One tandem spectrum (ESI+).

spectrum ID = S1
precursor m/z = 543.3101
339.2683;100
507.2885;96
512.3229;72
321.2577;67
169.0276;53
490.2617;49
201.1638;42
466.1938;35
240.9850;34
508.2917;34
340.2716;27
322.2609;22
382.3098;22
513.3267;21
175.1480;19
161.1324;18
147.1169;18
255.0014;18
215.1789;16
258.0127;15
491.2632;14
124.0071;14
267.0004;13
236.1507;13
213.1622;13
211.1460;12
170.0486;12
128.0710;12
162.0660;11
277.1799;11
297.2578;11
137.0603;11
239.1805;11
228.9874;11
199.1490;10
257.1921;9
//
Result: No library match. No confident formula. Losses from the precursor: 2 H2O to 507.2885. Small ions: 161.1324 C12H17+, 147.1169 C11H15+, 137.0603 C8H9O2+, 128.0710 C6H10NO2+. Retention time: 320 s.

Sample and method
Source: Kyphosus vaigiensis
Mass spectrometer: maXis
Preparation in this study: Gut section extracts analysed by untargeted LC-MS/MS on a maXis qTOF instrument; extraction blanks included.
Material: gut (foregut or midgut)
Treatment: wild diet
Setting: wild-caught
Data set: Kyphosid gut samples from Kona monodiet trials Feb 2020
